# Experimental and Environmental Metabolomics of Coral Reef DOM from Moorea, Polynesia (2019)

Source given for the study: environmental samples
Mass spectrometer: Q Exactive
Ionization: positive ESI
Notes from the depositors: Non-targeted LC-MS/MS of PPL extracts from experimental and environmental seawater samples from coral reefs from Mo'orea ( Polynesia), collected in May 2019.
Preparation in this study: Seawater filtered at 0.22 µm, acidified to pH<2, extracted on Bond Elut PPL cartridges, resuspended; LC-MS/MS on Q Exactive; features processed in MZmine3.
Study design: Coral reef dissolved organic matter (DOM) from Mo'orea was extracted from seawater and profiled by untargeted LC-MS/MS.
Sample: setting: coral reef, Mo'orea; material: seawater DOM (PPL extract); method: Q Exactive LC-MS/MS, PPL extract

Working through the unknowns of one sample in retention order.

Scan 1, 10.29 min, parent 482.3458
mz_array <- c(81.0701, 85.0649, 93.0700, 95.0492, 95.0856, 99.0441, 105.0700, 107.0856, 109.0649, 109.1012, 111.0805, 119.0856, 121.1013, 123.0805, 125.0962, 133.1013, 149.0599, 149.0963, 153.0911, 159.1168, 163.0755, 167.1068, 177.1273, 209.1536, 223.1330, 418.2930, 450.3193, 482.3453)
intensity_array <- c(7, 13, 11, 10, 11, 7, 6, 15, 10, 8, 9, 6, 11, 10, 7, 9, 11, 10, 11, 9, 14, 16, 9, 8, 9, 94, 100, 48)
ion <- c("C6H9+", "C5H9O+", "C7H9+", "C6H7O+", "C7H11+", "C5H7O2+", "C8H9+", "C8H11+", "C7H9O+", "C8H13+", "C7H11O+", "C9H11+", NA, NA, "C8H13O+", NA, "C9H9O2+", "C10H13O+", "C9H13O2+", "C12H15+", "C10H11O2+", "C10H15O2+", "C12H17O+", "C13H21O2+", "C13H19O3+", NA, "C24H45NNaO5+ (loss of CH4O)", "precursor")
ID: Tentative composition C25H49NNaO6+. This ion alone may not settle the call. (p = 0.75)

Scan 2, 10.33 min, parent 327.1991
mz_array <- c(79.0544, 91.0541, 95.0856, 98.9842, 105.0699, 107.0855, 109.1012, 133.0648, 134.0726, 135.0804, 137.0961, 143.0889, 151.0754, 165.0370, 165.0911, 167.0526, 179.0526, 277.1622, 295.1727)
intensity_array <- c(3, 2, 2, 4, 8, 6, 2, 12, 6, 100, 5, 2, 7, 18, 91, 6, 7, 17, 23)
ion <- c(NA, NA, NA, NA, "C8H9+", "C8H11+", NA, "C9H9O+", NA, "C9H11O+", "C9H13O+", NA, "C9H11O2+", "C9H9OS+", "C10H13O2+", "C9H11OS+", "C10H11OS+", "C17H25OS+ (loss of CH6O2)", "C17H27O2S+ (loss of CH4O)")
ID: Likely formula C18H30O3S ([M+H]+, ion C18H31O3S+). (p = 0.88)

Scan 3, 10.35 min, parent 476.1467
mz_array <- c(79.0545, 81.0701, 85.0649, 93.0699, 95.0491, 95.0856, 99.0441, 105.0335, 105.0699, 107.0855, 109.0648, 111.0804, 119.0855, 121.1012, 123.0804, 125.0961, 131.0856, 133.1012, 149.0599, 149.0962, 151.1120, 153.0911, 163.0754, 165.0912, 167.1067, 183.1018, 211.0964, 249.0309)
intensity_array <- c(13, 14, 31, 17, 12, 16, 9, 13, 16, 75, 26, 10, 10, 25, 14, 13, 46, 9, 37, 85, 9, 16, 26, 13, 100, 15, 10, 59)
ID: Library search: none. Candidate ion formulas, none certain: C23H27NO8P+ (score 0.31, explains 100%). Small ions: 167.1067 C10H15O2+, 165.0912 C10H13O2+, 153.0911 C9H13O2+, 151.1120 C10H15O+, 149.0962 C10H13O+, 131.0856 C10H11+, 125.0961 C8H13O+, 119.0855 C9H11+, 111.0804 C7H11O+, 109.0648 C7H9O+, 107.0855 C8H11+, 105.0699 C8H9+, 99.0441 C5H7O2+, 95.0856 C7H11+, 95.0491 C6H7O+, 93.0699 C7H9+, 85.0649 C5H9O+, 81.0701 C6H9+, 79.0545 C6H7+.

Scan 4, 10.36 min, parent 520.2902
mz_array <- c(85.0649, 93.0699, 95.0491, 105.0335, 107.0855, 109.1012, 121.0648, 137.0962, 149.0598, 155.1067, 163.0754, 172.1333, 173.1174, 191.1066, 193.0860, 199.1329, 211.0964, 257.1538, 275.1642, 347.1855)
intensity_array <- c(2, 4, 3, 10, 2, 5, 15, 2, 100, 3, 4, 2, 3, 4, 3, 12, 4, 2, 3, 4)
ion <- c(NA, "C7H9+", NA, "C7H5O+", NA, "C8H13+", "C8H9O+", NA, "C9H9O2+", NA, NA, NA, NA, NA, NA, "C11H19O3+", NA, NA, NA, NA)
ID: Tentative composition C28H42NO8+. (p = 0.63)

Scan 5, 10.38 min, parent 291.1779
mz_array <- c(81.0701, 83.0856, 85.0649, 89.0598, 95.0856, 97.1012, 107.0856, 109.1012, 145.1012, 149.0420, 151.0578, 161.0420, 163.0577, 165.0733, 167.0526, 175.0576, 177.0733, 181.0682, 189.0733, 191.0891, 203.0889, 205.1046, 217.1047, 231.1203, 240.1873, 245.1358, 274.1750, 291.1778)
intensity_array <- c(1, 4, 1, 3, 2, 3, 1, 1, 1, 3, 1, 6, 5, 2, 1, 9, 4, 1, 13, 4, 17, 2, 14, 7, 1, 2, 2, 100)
ion <- c("C6H9+", "C6H11+", "C5H9O+", NA, "C7H11+", "C7H13+", "C8H11+", "C8H13+", "C11H13+", "C9H9S+", "C9H11S+", "C10H9S+", "C10H11S+", "C10H13S+", "C9H11OS+", "C11H11S+", "C11H13S+", "C10H13OS+", "C12H13S+", "C12H15S+", "C13H15S+ (loss of C5H12O)", "C13H17S+ (loss of C5H10O)", "C14H17S+ (loss of C4H10O)", "C15H19S+ (loss of C3H8O)", NA, "C16H21S+ (loss of C2H6O)", "C18H26S+•", "precursor")
ID: Tentative composition C18H27OS+. (p = 0.90)

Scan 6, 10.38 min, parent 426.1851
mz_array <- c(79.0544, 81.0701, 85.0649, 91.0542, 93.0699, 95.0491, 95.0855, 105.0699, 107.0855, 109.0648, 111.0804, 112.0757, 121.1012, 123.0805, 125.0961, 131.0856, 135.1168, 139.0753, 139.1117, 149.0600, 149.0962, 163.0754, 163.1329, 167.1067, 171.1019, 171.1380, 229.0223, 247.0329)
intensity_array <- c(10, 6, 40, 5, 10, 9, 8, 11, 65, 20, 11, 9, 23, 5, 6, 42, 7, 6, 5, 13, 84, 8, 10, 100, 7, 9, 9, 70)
ion <- c("C6H7+", "C6H9+", "C5H9O+", "C7H7+", "C7H9+", "C6H7O+", "C7H11+", "C8H9+", "C8H11+", "C7H9O+", "C7H11O+", NA, NA, NA, "C8H13O+", "C10H11+", "C10H15+", "C8H11O2+", "C9H15O+", "C9H9O2+", "C10H13O+", "C10H11O2+", "C8H19O3+", "C10H15O2+", "C9H15O3+", "C10H19O2+", "C10H14BrO+", NA)
ID: Likely formula C18H33BrO5 ([M+NH4]+, ion C18H37BrNO5+). (p = 0.75)

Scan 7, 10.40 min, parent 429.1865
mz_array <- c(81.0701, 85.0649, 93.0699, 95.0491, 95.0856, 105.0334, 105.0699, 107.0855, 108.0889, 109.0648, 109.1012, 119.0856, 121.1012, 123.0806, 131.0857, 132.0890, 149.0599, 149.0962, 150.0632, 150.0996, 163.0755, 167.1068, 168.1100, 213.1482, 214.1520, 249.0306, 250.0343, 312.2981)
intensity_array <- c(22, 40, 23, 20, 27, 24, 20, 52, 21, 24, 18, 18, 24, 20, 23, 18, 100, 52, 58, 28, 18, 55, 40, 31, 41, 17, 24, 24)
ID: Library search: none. Candidate ion formulas, none certain: C19H29N2O9+ (score 0.25, explains 77%). Small ions: 167.1068 C10H15O2+, 149.0962 C10H13O+, 131.0857 C10H11+, 119.0856 C9H11+, 109.1012 C8H13+, 109.0648 C7H9O+, 107.0855 C8H11+, 105.0699 C8H9+, 95.0856 C7H11+, 95.0491 C6H7O+, 93.0699 C7H9+, 85.0649 C5H9O+, 81.0701 C6H9+.

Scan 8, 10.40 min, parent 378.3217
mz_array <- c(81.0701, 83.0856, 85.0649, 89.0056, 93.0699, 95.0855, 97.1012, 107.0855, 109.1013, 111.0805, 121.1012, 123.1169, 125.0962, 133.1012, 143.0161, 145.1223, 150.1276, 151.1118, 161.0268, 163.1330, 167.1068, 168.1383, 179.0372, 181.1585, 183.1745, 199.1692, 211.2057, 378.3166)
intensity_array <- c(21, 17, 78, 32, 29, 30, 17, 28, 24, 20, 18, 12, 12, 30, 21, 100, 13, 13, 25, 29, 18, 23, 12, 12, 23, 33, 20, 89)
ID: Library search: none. Candidate ion formulas, none certain: C20H44NO5+ (score 0.58, explains 82%). Assuming C20H44NO5+: fragment formulas: 199.1692 C12H23O2+, 183.1745 C12H23O+, 181.1585 C12H21O+, 168.1383 C10H18NO+, 167.1068 C10H15O2+, 163.1330 C8H19O3+, 151.1118 C10H15O+, 150.1276 C10H16N+, 145.1223 C8H17O2+, 125.0962 C8H13O+, 123.1169 C9H15+, 111.0805 C7H11O+, 109.1013 C8H13+, 107.0855 C8H11+, 97.1012 C7H13+, 95.0855 C7H11+, 93.0699 C7H9+, 85.0649 C5H9O+, 83.0856 C6H11+, 81.0701 C6H9+.

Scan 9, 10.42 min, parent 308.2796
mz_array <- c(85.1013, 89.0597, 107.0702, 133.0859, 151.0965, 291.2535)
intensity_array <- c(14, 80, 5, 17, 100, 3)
ion <- c("C6H13+", NA, "C4H11O3+", NA, "C6H15O4+", NA)
ID: [M+NH4]+ of C16H34O4; a weak lead is 2-[2-(2-decoxyethoxy)ethoxy]ethanol, CCCCCCCCCCOCCOCCOCCO or something close to it. Class: Organooxygen compounds. (p = 0.56).
Chance of each structure for C16H34O4 [M+NH4]+: 2-[2-(2-decoxyethoxy)ethoxy]ethanol, CCCCCCCCCCOCCOCCOCCO: 56% | 2-[2-[2-(8-methylnonoxy)ethoxy]ethoxy]ethanol, CC(C)CCCCCCCOCCOCCOCCO: 11% | not listed: 33%

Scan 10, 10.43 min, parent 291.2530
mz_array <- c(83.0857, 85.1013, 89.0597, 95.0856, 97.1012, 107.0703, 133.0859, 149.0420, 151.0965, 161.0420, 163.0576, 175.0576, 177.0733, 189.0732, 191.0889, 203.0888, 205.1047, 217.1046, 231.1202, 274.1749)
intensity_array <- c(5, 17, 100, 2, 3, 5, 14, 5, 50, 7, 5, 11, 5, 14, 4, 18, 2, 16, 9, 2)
ion <- c("C6H11+", "C6H13+", NA, NA, NA, "C4H11O3+", NA, NA, "C6H15O4+", NA, NA, NA, NA, NA, NA, NA, NA, NA, NA, NA)
ID: [M+H]+ of C16H34O4; a weak lead is 2-[2-(2-decoxyethoxy)ethoxy]ethanol, CCCCCCCCCCOCCOCCOCCO or something close to it. Class: Organooxygen compounds. (p = 0.55).
Chance of each structure for C16H34O4 [M+H]+: 2-[2-(2-decoxyethoxy)ethoxy]ethanol, CCCCCCCCCCOCCOCCOCCO: 55% | 2-[2-[2-(8-methylnonoxy)ethoxy]ethoxy]ethanol, CC(C)CCCCCCCOCCOCCOCCO: 7% | 2-[2-[2-(3-methylnonoxy)ethoxy]ethoxy]ethanol, CCCCCCC(C)CCOCCOCCOCCO: 3% | 2-[2-[2-(7-methylnonoxy)ethoxy]ethoxy]ethanol, CCC(C)CCCCCCOCCOCCOCCO: 3% | not listed: 32%

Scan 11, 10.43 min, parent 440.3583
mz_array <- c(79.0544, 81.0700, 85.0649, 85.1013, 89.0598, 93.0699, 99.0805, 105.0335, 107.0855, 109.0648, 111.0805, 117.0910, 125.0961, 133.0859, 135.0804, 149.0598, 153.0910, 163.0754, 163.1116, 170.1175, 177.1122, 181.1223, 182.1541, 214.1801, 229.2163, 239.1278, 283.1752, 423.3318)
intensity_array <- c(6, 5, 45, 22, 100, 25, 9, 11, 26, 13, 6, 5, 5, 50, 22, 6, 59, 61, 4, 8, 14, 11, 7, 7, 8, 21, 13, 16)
ion <- c("C6H7+", "C6H9+", "C5H9O+", "C6H13+", "C4H9O2+", "C7H9+", "C6H11O+", "C7H5O+", "C8H11+", "C7H9O+", "C7H11O+", "C6H13O2+", "C8H13O+", NA, "C9H11O+", "C9H9O2+", "C9H13O2+", "C10H11O2+", "C11H15O+", "C9H16NO2+", "C8H17O4+", "C11H17O2+", "C11H20NO+", "C12H24NO2+", "C14H29O2+", NA, "C12H27O7+", "C22H47O7+ (loss of NH3)")
ID: [M+NH4]+ of C22H46O7; a weak lead is CCCCCCCCCCOCCOCCOCCOCCOCCOCCO or something close to it. Class: Organooxygen compounds. (p = 0.51).
Chance of each structure for C22H46O7 [M+NH4]+: CCCCCCCCCCOCCOCCOCCOCCOCCOCCO: 16% | not listed: 84%

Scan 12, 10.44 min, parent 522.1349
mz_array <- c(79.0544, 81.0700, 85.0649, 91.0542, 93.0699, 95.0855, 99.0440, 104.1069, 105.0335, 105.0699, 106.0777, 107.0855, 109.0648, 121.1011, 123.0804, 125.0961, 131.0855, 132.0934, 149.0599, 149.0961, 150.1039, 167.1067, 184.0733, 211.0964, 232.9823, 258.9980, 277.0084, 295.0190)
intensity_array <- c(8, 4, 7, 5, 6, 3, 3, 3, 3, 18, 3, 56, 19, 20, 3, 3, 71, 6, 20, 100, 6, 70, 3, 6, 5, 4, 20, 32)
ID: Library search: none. Candidate ion formulas, none certain: C18H30NNaO13P+ (score 0.22, explains 100%). Small ions: 149.0961 C10H13O+, 131.0855 C10H11+, 109.0648 C7H9O+, 107.0855 C8H11+, 105.0699 C8H9+, 93.0699 C7H9+, 91.0542 C7H7+, 85.0649 C5H9O+, 79.0544 C6H7+.

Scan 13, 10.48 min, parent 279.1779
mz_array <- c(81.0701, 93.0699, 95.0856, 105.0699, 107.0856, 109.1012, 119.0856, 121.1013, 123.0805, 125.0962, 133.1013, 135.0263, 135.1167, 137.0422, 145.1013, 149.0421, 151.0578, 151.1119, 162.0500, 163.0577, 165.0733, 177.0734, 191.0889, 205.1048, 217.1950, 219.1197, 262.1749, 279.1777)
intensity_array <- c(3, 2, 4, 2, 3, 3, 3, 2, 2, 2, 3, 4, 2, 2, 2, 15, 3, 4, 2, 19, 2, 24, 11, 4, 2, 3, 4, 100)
ion <- c("C6H9+", "C7H9+", "C7H11+", "C8H9+", "C8H11+", "C8H13+", "C9H11+", NA, NA, "C8H13O+", NA, "C8H7S+", "C10H15+", "C8H9S+", "C11H13+", "C9H9S+", "C9H11S+", "C10H15O+", NA, "C10H11S+", "C10H13S+", "C11H13S+", "C12H15S+ (loss of C5H12O)", "C13H17S+ (loss of C4H10O)", "C16H25+ (loss of CH2OS)", "C14H19S+ (loss of C3H8O)", "C17H26S+•", "precursor")
ID: Tentative composition C17H27OS+. (p = 0.81)

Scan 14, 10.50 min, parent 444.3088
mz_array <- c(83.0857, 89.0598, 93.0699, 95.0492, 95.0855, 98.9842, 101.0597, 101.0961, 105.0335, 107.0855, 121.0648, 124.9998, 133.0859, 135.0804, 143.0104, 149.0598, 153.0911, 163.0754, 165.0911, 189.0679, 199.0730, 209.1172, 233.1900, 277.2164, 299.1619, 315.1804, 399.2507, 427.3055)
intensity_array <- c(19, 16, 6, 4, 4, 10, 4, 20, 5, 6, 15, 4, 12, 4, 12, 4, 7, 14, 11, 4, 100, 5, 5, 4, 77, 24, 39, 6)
ion <- c("C6H11+", "C4H9O2+", "C7H9+", NA, NA, "H4O4P+", NA, "C6H13O+", "C7H5O+", "C8H11+", "C8H9O+", NA, NA, NA, "C2H8O5P+", "C9H9O2+", "C9H13O2+", "C10H11O2+", "C10H13O2+", NA, "C6H16O5P+", "C12H17O3+", "C16H25O+", "C18H29O2+", "C12H28O6P+", NA, "C18H40O7P+ (loss of C2H7N)", NA)
ID: Tentative composition C20H47NO7P+. This scan alone may not settle the call. (p = 0.83)

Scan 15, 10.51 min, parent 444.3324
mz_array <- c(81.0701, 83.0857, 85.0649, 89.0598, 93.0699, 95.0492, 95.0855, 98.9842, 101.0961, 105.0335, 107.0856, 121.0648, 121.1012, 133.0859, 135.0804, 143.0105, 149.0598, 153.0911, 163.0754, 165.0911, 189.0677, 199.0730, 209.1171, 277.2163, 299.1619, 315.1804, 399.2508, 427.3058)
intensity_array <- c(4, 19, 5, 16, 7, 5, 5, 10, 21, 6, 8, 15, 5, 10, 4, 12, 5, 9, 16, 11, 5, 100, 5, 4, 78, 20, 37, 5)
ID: Likely formula C24H42O6 ([M+NH4]+, ion C24H46NO6+). Much of the strong signal is not assigned to this ion.
